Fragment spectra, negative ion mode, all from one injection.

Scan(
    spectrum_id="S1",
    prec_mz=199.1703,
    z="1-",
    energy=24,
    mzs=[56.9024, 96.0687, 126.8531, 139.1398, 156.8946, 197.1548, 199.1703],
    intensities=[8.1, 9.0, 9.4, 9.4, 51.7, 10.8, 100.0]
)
Reads as inorganic or metal-containing ion. A better scan would help confirm this. Observed at 14.1 min.

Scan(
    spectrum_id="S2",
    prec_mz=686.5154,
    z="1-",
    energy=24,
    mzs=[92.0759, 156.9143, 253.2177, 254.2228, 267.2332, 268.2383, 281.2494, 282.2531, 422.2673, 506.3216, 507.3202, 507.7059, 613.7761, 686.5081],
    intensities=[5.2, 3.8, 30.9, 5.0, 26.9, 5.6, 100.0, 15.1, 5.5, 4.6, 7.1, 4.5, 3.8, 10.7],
    ann=["", "", "C16H29O2-", "", "C17H31O2-", "", "C18H33O2-", "", "C20H41NO6P-", "", "", "", "", "C38H73NO7P- precursor"]
)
Likely formula C38H74NO7P ([M-H]-, ion C38H73NO7P-). Class: Glycerophospholipids. Observed at 14.0 min.

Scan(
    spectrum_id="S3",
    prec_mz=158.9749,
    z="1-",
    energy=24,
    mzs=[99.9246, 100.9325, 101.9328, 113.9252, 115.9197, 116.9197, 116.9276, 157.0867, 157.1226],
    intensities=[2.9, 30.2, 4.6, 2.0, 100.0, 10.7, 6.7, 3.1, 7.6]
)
Reads as inorganic or metal-containing ion. Observed at 14.1 min.

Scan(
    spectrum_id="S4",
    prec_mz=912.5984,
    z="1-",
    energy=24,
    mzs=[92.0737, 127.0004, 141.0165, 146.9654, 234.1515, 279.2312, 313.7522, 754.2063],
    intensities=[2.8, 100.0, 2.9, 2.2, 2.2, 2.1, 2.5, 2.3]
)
Ion formula probably C47H88NNaO12P-. This ion alone may not settle the call. Observed at 14.1 min.

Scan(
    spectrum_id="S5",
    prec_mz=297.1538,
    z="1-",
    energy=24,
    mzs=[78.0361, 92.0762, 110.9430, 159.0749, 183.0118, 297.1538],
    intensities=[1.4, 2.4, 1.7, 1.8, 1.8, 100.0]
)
Ion formula C16H25O3S-; adduct and structure open. A better scan would help confirm this. Observed at 14.1 min.

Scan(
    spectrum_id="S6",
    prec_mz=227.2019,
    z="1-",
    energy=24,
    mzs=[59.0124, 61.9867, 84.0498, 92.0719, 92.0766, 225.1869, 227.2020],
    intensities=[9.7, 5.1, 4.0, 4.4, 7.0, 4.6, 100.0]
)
Ion formula probably C14H27O2-. May be an in-source fragment. Observed at 14.0 min.

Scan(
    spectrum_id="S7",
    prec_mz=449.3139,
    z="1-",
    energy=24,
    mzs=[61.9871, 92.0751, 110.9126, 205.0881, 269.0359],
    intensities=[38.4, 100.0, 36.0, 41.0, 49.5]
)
Ion formula probably C23H45O8-. May be an in-source fragment. Some main peaks are unassigned, so the spectrum may be mixed. Observed at 13.9 min.

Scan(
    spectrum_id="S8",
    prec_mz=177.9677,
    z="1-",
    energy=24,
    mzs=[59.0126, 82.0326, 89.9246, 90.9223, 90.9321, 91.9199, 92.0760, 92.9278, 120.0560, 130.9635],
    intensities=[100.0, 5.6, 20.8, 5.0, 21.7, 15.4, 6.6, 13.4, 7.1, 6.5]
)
Reads as inorganic or metal-containing ion. Observed at 14.0 min.

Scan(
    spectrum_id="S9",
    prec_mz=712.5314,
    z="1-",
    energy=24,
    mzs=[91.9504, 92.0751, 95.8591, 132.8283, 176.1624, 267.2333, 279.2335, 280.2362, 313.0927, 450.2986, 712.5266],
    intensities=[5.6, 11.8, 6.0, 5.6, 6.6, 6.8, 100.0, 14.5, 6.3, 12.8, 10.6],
    ann=["", "", "", "", "", "C17H31O2-", "C18H31O2-", "", "", "C22H45NO6P-", "C40H75NO7P- precursor"]
)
Tentatively the lipid PC O-32:3 (C40H76NO7P, [M-H]-). A better scan would help confirm this. Observed at 13.9 min.

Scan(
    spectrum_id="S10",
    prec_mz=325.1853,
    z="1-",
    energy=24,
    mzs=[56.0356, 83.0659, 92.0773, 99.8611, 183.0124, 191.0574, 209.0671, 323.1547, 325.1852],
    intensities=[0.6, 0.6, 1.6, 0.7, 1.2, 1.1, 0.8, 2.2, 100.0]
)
Likely formula C18H30O3S ([M-H]-, ion C18H29O3S-). Observed at 14.0 min.

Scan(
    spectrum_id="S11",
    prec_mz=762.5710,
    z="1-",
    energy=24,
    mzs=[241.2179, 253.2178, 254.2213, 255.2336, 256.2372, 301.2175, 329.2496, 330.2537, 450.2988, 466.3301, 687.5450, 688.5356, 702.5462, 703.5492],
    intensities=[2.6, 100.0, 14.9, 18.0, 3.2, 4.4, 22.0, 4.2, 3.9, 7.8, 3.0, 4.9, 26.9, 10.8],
    ann=["", "C16H29O2-", "", "C16H31O2-", "", "C20H29O2-", "C22H33O2-", "", "", "C23H49NO6P-", "", "", "C39H77NO7P- (C2H4O2 lost)", ""]
)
Tentatively the lipid PC O-32:1 (C40H80NO7P, [M+HCOO]-). Observed at 13.9 min.

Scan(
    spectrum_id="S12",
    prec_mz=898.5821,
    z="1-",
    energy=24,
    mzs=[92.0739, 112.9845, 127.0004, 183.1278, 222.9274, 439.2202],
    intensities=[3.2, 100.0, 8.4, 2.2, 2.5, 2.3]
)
Ion formula C46H86NNaO12P-; adduct and structure open. This ion alone may not settle the call. Observed at 13.9 min.

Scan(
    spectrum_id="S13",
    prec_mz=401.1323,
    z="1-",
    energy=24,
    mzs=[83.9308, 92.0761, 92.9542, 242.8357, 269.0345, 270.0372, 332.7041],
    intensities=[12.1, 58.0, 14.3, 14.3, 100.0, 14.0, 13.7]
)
Ranked ion formulas (unconfirmed): C17H26N2O5PS- 0.22. Observed at 14.0 min.

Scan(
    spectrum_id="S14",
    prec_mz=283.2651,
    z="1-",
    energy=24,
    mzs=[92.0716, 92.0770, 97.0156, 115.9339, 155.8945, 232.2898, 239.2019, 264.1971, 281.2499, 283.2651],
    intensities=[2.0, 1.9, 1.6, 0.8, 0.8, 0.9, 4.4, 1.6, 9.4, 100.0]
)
Ion formula C18H35O2-; adduct and structure open. May be an in-source fragment. Observed at 14.0 min.

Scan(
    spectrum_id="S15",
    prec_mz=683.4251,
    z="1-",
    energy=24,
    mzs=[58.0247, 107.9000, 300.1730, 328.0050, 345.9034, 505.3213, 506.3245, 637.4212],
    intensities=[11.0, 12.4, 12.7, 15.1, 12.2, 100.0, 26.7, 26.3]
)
Ranked ion formulas (unconfirmed): C34H59N4O10- 0.19. Observed at 13.9 min.

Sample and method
Sample origin: Homo sapiens
MS platform: Thermo Q Exactive Orbitrap
Material: cultured cells
Strain: THP1
Genotype: IFITM3 overexpression
Sample metadata: group: THP1 Oe-IFITM3; chromatography: Reversed phase; ACQUITY UPLC HSS T3 (150 x 2.1mm,1.8um)
Data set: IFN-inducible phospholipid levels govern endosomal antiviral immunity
